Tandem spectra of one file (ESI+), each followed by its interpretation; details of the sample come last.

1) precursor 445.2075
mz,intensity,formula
111.0435,4,C6H7O2+
121.1055,3,
123.0799,4,C8H11O+
159.0744,4,
165.0210,4,
167.0838,3,
173.1297,6,
175.0688,3,
176.1045,4,
184.1155,3,
193.0825,7,
201.1267,6,C14H17O+
211.1063,5,
234.0762,5,
235.1242,6,
247.1290,23,
248.1404,4,
265.1430,100,C15H21O4+ (loss of C6H12O6)
266.1487,15,
267.1507,3,
387.1096,3,
429.2277,5,
ID: C21H33O10+; most likely C21H32O10 as [M+H]+. No structure assigned. A better scan would help confirm this. (p = 0.78). Retention time: 2.5 min.

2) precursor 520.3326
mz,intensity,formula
89.0585,12,C4H9O2+
133.0856,35,C6H13O3+
152.1060,14,C9H14NO+
167.0707,13,C9H11O3+
177.1118,49,C8H17O4+
178.1201,18,
181.0508,28,
207.1363,11,C13H19O2+
247.0963,12,C14H15O4+
251.1364,11,
263.0871,18,
265.1603,18,C19H21O+
273.1269,12,
281.1377,21,C15H21O5+
283.0902,12,
295.0952,11,
308.0651,20,
309.1933,15,
337.1069,11,
503.3072,89,C22H47O12+ (loss of NH3)
504.3140,17,
520.3312,100,C22H50NO12+ (precursor)
ID: Tentative composition C22H50NO12+. (p = 0.75). Retention time: 2.5 min.

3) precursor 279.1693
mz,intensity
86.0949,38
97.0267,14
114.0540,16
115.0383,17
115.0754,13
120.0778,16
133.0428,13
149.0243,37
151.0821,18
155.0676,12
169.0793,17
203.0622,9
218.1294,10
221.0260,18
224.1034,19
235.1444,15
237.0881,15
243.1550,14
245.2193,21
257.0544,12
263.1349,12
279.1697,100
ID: The ion is C15H23N2O3+. A better scan would help confirm this. Retention time: 2.5 min.

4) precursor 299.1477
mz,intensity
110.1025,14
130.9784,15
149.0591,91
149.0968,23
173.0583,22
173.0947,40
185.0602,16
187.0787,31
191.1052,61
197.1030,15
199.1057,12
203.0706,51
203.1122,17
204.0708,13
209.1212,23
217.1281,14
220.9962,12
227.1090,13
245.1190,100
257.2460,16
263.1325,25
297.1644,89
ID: Tentative composition C15H23O6+. Retention time: 2.6 min.

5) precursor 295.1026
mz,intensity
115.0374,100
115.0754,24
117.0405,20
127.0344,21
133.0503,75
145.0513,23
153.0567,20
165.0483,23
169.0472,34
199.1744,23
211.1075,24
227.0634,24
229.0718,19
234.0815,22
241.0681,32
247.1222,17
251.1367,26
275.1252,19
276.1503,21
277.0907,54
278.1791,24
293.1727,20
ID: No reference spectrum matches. Formula candidates: C12H15N4O5+ 0.33. Losses from the precursor: H2O to 277.0907, C6H10O5 to 133.0503. Retention time: 2.6 min.

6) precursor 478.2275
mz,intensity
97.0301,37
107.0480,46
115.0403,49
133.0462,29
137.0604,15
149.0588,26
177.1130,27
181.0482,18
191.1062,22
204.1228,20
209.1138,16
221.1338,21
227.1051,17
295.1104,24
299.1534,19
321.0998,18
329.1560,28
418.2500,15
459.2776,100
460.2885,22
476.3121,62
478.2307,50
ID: Tentative composition C21H36NO11+. Retention time: 2.6 min.

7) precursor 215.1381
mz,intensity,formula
109.1006,12,C8H13+ (loss of C2H6N2O3)
121.0061,11,
121.0344,13,
141.0569,8,
154.1212,38,C9H16NO+ (loss of CH3NO2)
155.1234,8,
165.0812,4,
172.1334,100,C9H18NO2+ (loss of HNCO)
173.1356,13,
185.1028,5,
196.9656,2,
197.1300,30,
199.1005,13,
213.1124,6,
215.1375,40,C10H19N2O3+ (precursor)
ID: C10H19N2O3+; most likely C10H18N2O3 as [M+H]+. No structure assigned. A better scan would help confirm this. (p = 0.92). Retention time: 2.6 min.
Possible structures for C10H18N2O3 [M+H]+ (probability): Dethiobiotin, CC1NC(=O)NC1CCCCCC(=O)O, p=23%; something else, p=77%

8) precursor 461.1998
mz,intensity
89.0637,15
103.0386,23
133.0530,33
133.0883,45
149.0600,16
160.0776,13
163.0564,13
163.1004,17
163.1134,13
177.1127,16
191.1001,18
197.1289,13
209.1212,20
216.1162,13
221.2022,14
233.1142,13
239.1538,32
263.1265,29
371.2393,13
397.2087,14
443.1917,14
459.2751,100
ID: The ion is C21H33O11+. A better scan would help confirm this. Much of the strong signal is not assigned to this ion. Retention time: 2.6 min.

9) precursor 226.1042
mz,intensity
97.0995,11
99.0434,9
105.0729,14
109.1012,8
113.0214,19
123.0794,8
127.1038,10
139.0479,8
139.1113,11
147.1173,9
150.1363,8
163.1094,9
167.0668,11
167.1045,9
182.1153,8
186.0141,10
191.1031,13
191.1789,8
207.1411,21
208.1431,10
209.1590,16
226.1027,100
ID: Tentative composition C9H17NNaO4+. This ion alone may not settle the call. Retention time: 2.6 min.

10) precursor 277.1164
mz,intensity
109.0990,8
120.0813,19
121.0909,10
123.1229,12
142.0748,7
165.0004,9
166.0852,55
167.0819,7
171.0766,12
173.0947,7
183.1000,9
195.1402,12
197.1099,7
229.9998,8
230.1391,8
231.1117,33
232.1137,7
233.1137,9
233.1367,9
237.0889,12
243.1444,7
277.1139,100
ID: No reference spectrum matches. Formula candidates: C14H17N2O4+ 0.59. The first would be C14H16N2O4 as [M+H]+. Assuming C14H17N2O4+: assigned ions: 231.1117 C13H15N2O2+, 183.1000 C10H15O3+, 173.0947 C12H13O+, 171.0766 C7H11N2O3+, 167.0819 C8H11N2O2+, 166.0852 C9H12NO2+, 120.0813 C8H10N+. Losses from the precursor: CH2O2 to 231.1117. Retention time: 2.6 min.

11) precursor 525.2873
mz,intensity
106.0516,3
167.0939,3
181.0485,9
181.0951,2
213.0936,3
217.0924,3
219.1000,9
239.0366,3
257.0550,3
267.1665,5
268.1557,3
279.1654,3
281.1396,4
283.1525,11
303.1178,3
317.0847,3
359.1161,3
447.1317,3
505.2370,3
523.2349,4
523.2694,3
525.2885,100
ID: The ion is C22H46NaO12+. This ion alone may not settle the call. Retention time: 2.6 min.

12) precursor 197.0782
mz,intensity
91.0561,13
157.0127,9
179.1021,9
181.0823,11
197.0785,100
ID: Tentative composition C8H14NaO4+. A better scan would help confirm this. Retention time: 2.6 min.

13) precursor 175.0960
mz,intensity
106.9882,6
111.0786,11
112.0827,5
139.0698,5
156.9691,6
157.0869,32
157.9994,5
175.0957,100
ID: C8H15O4+; most likely C8H14O4 as [M+H]+. No structure assigned. Retention time: 2.7 min.

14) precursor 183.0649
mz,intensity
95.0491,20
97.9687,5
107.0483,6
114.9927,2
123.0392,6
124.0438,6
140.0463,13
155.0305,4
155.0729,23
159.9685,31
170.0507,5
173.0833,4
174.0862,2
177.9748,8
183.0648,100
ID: The ion is C9H11O4+. A better scan would help confirm this. Retention time: 2.7 min.

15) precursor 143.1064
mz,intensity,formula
97.0988,23,
98.0676,12,
107.0827,18,
125.0952,100,C8H13O+ (loss of H2O)
126.0995,31,
143.1070,63,C8H15O2+ (precursor)
ID: C8H15O2+; most likely C8H14O2 as [M+H]+. No structure assigned. A better scan would help confirm this. (p = 0.79). Retention time: 2.7 min.
Possible structures for C8H14O2 [M+H]+ (probability): gamma-Octanolactone, CCCCC1CCC(=O)O1, p=7%; 3,6-Octanedione, CCC(=O)CCC(=O)CC, p=3%; 6-methylheptane-2,5-dione, CC(=O)CCC(=O)C(C)C, p=3%; something else, p=87%

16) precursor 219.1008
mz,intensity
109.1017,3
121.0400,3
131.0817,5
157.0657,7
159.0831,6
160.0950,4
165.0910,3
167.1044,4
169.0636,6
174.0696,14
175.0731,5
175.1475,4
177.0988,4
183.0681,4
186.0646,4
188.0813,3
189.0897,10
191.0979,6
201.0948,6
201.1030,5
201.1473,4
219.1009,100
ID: C13H15O3+; most likely C13H14O3 as [M+H]+. No structure assigned. Retention time: 2.7 min.

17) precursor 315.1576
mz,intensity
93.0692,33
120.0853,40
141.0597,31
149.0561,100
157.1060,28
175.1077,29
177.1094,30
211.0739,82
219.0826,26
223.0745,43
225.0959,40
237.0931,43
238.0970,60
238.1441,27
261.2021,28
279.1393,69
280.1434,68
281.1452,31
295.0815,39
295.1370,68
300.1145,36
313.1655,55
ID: Tentative composition C19H23O4+. Much of the strong signal is not assigned to this ion. Retention time: 2.8 min.

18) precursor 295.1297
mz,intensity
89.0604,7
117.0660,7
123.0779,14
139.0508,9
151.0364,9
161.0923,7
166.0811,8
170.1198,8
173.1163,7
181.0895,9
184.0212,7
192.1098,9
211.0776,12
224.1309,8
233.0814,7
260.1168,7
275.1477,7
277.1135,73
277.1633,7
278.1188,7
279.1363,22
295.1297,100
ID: Tentative composition C19H19O3+. This spectrum alone may not be enough to confirm it. Retention time: 2.8 min.

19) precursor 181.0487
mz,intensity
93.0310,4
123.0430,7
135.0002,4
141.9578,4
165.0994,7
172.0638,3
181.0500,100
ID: C9H9O4+; most likely C9H8O4 as [M+H]+. No structure assigned. Retention time: 2.8 min.

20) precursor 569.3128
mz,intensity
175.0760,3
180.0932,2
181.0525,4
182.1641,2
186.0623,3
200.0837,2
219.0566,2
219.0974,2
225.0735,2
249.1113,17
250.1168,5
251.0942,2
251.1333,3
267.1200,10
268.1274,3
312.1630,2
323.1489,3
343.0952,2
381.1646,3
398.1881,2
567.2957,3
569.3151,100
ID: Tentative composition C24H50NaO13+. This ion alone may not settle the call. Retention time: 2.8 min.

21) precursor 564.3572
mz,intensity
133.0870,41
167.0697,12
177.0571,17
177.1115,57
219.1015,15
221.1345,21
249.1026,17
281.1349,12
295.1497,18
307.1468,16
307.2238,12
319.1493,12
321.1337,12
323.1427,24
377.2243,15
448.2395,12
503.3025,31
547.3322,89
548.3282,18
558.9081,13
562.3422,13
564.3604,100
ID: Tentative composition C24H54NO13+. Retention time: 2.8 min.

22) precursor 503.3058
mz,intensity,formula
89.0580,7,
133.0861,65,C6H13O3+
175.0982,3,
177.1101,29,
181.0511,5,
183.0585,5,
196.1288,3,
200.0594,3,
205.0901,5,
221.1433,8,
222.1472,9,
265.1422,4,C15H21O4+
265.1754,6,
266.1670,3,
283.1752,8,C12H27O7+
325.0929,4,
371.2199,6,
415.2508,6,C18H39O10+ (loss of C4H8O2)
459.2784,6,C20H43O11+ (loss of C2H4O)
486.3015,3,
501.2665,3,
503.3037,100,C22H47O12+ (precursor)
ID: Likely undecaethylene glycol, OCCOCCOCCOCCOCCOCCOCCOCCOCCOCCOCCO (C22H46O12, [M+H]+). (p = 0.83). Retention time: 2.8 min.
Possible structures for C22H46O12 [M+H]+ (probability): undecaethylene glycol, OCCOCCOCCOCCOCCOCCOCCOCCOCCOCCOCCO, p=83%; something else, p=17%

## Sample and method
Sample origin: Homo sapiens
Mass spectrometer: maXis
Preparation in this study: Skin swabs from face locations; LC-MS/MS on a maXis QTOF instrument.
Treatment: no cleanser (washout, water only)
Material: facial skin swab
Time: end of washout, week 4
Project: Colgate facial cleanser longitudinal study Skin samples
Keywords: Facial cleanser, skin, temporal
Repository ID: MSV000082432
